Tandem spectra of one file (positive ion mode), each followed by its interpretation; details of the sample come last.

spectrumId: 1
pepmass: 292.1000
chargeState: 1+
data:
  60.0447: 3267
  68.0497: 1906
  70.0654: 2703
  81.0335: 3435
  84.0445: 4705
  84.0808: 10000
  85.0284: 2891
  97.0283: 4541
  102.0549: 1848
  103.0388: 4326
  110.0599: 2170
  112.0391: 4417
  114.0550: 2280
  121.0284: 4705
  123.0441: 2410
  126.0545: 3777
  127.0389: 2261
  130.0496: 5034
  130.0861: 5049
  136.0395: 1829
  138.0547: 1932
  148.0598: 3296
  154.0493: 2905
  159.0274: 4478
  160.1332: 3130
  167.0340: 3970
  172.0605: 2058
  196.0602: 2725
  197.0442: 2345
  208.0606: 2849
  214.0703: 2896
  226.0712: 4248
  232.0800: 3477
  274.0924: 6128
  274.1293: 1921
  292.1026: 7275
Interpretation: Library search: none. No confident formula. Precursor loses C2H4O2 to 232.0800. By mass alone: 138.0547 C7H8NO2+, 130.0861 C6H12NO2+, 130.0496 C5H8NO3+, 127.0389 C6H7O3+, 123.0441 C7H7O2+, 114.0550 C5H8NO2+, 112.0391 C5H6NO2+, 110.0599 C6H8NO+, 103.0388 C4H7O3+, 102.0549 C4H8NO2+, 97.0283 C5H5O2+, 85.0284 C4H5O2+, 84.0808 C5H10N+, 84.0445 C4H6NO+, 81.0335 C5H5O+, 70.0654 C4H8N+, 68.0497 C4H6N+, 60.0447 C2H6NO+. Possible markers: 84.0808 (lysine or pipecolate immonium), 84.0445 (glutamate or glutamine fragment), 70.0654 (proline immonium). RT 0.3 min.

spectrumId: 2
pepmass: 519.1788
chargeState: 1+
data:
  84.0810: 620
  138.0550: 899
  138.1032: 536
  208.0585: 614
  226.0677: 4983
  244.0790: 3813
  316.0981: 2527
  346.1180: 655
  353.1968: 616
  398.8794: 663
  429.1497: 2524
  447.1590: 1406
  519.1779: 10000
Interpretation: [M+Na]+ of C19H32N2O13, probably (NAG)(NAM)-None, CC(=O)NC1C(OC2C(CO)OC(O)C(NC(C)=O)C2OC(C)C(=O)O)OC(CO)C(O)C1O. Likely class: Organooxygen compounds. Confidence 0.72. RT 0.4 min.
Structure candidates for C19H32N2O13 [M+Na]+, most likely first: (NAG)(NAM)-None, CC(=O)NC1C(OC2C(CO)OC(O)C(NC(C)=O)C2OC(C)C(=O)O)OC(CO)C(O)C1O 0.72; CC(=O)NC(C=O)C(OC(C)C(=O)O)C(OC1OC(CO)C(O)C(O)C1NC(C)=O)C(O)CO 0.10; beta-MurNAc-(1->4)-GlcpNAc, CC(=O)NC1C(O)OC(CO)C(OC2OC(CO)C(O)C(OC(C)C(=O)O)C2NC(C)=O)C1O 0.03; none of these 0.15
Assigned peaks: 84.0810 C5H10N+; 138.0550 C7H8NO2+; 208.0585 C8H11NNaO4+; 226.0677 C8H13NNaO5+; 244.0790 C8H15NNaO6+; 429.1497 C18H25N2O10+ loss of CH7NaO3; 519.1779 C19H32N2NaO13+ precursor

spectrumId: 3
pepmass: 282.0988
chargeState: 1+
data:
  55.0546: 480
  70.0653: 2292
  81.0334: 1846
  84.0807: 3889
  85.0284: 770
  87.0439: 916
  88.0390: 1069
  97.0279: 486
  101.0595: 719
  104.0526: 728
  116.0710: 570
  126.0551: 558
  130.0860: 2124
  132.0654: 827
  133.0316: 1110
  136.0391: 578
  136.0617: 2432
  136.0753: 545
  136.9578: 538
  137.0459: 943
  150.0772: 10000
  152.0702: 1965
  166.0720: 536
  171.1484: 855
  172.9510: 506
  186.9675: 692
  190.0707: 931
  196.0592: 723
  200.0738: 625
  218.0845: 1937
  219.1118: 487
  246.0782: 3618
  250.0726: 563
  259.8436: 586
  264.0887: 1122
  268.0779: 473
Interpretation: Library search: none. Ranked ion formulas (unconfirmed): C14H12N5O2+ 0.10. Precursor loses H2O to 264.0887, 2 H2O to 246.0782. By mass alone: 152.0702 C8H10NO2+, 150.0772 C6H8N5+, 136.0753 C8H10NO+, 136.0617 C5H6N5+, 132.0654 C5H10NO3+, 130.0860 C6H12NO2+, 126.0551 C6H8NO2+, 116.0710 C5H10NO2+, 101.0595 C5H9O2+, 88.0390 C3H6NO2+, 87.0439 C4H7O2+, 85.0284 C4H5O2+, 84.0807 C5H10N+, 81.0334 C5H5O+, 70.0653 C4H8N+. Possible markers: 136.0617 (protonated adenine), 84.0807 (lysine or pipecolate immonium), 70.0653 (proline immonium). RT 0.4 min.

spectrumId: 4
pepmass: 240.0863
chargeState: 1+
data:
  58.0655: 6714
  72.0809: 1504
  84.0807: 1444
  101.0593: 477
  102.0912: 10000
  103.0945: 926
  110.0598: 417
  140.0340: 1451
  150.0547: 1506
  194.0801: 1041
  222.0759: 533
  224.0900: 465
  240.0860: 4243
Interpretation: Ion C11H14NO5+, likely [M+H]+ of C11H13NO5; structure open. Confidence 0.84. RT 0.4 min.
Assigned peaks: 58.0655 C3H8N+; 72.0809 C4H10N+; 84.0807 C5H10N+; 101.0593 C5H9O2+; 110.0598 C6H8NO+; 140.0340 C6H6NO3+; 150.0547 C8H8NO2+ loss of C3H6O3; 194.0801 C10H12NO3+ loss of CH2O2; 222.0759 C11H12NO4+ loss of H2O; 240.0860 C11H14NO5+ precursor

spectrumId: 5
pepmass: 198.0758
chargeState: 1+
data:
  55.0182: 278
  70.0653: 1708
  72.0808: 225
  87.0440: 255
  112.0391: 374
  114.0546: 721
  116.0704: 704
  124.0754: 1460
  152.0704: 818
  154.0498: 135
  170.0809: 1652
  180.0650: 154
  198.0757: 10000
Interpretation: [M+H-H2O]+ of C9H13NO5, probably Succinyl-L-proline, O=C(O)CCC(=O)N1CCCC1C(=O)O. Confidence 0.79. RT 0.5 min.
Structure candidates for C9H13NO5 [M+H-H2O]+, most likely first: Succinyl-L-proline, O=C(O)CCC(=O)N1CCCC1C(=O)O 0.79; none of these 0.21
Assigned peaks: 55.0182 C3H3O+; 70.0653 C4H8N+ pyrrolinium (proline/pyrrolidine immonium); 87.0440 C4H7O2+; 112.0391 C5H6NO2+ loss of C4H6O2; 114.0546 C5H8NO2+ (piece *N1CCCC1C(=O)O); 116.0704 C5H10NO2+ (piece *N1CCCC1C(=O)O); 124.0754 C7H10NO+ loss of C2H2O3; 152.0704 C8H10NO2+ loss of CH2O2; 154.0498 C7H8NO3+ loss of C2H4O; 170.0809 C8H12NO3+ loss of CO; 180.0650 C9H10NO3+ loss of H2O; 198.0757 C9H12NO4+ precursor

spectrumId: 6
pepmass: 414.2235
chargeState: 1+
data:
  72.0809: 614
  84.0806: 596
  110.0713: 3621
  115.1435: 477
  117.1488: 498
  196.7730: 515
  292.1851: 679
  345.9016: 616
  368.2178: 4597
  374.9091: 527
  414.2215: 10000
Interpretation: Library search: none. Ranked ion formulas (unconfirmed): C19H32N3O7+ 0.58; C20H36N3O2S2+ 0.28. Top candidate: [M+H]+ of C19H31N3O7. Assuming C19H32N3O7+: main product ions: 368.2178 C18H30N3O5+, 292.1851 C12H26N3O5+, 110.0713 C5H8N3+, 84.0806 C5H10N+, 72.0809 C4H10N+. Precursor loses CH2O2 to 368.2178. RT 2.4 min.

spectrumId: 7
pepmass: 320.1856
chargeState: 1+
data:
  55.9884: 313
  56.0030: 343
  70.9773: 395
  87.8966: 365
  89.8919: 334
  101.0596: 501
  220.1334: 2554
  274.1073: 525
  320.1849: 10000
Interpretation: Tentative composition C18H26NO4+. A better scan would help confirm this. Confidence 0.74. RT 2.6 min.
Structure candidates for C18H25NO4 [M+H]+, most likely first: CC(C)(C)OC(=O)N1CCCCC1C12CC=CCC1=CC(=O)O2 0.05; CC(C)(C)OC(=O)N1CCCCC1C12CCC=CC1=CC(=O)O2 0.05; Cc1ccc2c(c1CC1CCCN1C(=O)OC(C)(C)C)OCO2 0.04; none of these 0.86
Assigned peaks: 101.0596 C5H9O2+; 220.1334 C13H18NO2+; 320.1849 C18H26NO4+ precursor

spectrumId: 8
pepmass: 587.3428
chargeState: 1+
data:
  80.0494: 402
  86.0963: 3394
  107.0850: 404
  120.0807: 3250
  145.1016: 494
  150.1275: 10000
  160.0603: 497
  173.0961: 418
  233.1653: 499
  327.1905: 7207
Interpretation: Ion C31H47N4O7+, likely [M+H]+ of C31H46N4O7; structure open. Confidence 0.82. RT 4.6 min.
Assigned peaks: 80.0494 C5H6N+; 86.0963 C5H12N+; 107.0850 C8H11+; 120.0807 C8H10N+; 145.1016 C11H13+; 150.1275 C10H16N+; 160.0603 C6H10NO4+; 173.0961 C12H13O+; 233.1653 C14H21N2O+; 327.1905 C16H27N2O5+

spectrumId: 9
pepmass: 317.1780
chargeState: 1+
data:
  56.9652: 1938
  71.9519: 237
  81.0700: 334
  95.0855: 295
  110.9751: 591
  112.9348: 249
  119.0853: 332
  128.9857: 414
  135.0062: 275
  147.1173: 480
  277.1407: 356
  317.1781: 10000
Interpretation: Tentative composition C19H26ClN2+. This ion alone may not settle the call. RT 4.8 min.

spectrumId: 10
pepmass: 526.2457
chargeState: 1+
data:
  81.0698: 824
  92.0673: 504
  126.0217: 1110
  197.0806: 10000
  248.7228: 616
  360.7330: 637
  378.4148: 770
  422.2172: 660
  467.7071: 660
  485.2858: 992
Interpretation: Ion C26H40NO8S+, likely [M+H]+ of C26H39NO8S; structure open. Confidence 0.78. RT 5.2 min.
Structure candidates for C26H39NO8S [M+H]+, most likely first: COc1c(O)c(C)c(CC=C(C)CCC=C(C)CCC=C(C)C(=O)NCCS(=O)(=O)O)c(O)c1OC (in silico) 0.20; none of these 0.80
Assigned peaks: 81.0698 C6H9+; 126.0217 C2H8NO3S+; 197.0806 C10H13O4+; 422.2172 C22H32NO7+

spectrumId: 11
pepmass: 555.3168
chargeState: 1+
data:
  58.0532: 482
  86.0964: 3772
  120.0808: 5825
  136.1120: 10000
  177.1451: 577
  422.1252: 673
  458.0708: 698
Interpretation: Tentative composition C30H43N4O6+. Confidence 0.59. RT 5.2 min.
Assigned peaks: 86.0964 C5H12N+; 120.0808 C8H10N+; 136.1120 C9H14N+

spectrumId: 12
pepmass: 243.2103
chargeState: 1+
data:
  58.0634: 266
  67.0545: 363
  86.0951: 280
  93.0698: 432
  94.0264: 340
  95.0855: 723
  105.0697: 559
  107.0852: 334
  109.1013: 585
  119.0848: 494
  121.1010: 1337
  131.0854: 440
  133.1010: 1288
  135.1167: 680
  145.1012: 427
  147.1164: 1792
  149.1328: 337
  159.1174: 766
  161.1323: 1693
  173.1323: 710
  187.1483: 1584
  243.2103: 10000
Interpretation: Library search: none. No confident formula. Precursor loses C4H8 to 187.1483. By mass alone: 173.1323 C13H17+, 161.1323 C12H17+, 149.1328 C11H17+, 147.1164 C11H15+, 145.1012 C11H13+, 135.1167 C10H15+, 133.1010 C10H13+, 131.0854 C10H11+, 121.1010 C9H13+, 119.0848 C9H11+, 109.1013 C8H13+, 107.0852 C8H11+, 105.0697 C8H9+, 95.0855 C7H11+, 93.0698 C7H9+, 67.0545 C5H7+. RT 5.3 min.

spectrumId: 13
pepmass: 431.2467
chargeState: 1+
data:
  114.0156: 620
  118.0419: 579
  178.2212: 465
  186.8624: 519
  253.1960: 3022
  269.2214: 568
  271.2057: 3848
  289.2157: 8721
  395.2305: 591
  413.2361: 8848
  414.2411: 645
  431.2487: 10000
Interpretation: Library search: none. Ranked ion formulas (unconfirmed): C23H35N4O2S+ 0.16. Precursor loses H2O to 413.2361. RT 5.8 min.

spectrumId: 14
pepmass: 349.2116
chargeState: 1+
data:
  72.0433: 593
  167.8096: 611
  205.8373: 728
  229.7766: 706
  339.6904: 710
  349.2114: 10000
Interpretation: Tentative composition C19H29N2O4+. RT 7.8 min.

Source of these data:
Sample origin: Mus musculus
MS platform: Q Exactive
Method: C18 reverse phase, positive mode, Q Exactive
Extract: methanol-water (1:1)
Strain: C57BL/6N
Latitude and longitude as deposited: 42.06 N, 87.67 W
Time: pre sleep deprivation
Sleep: ad libitum
Treatment: BBS (control)
Material: stool
Project: ONR Primary - Stool
Accession: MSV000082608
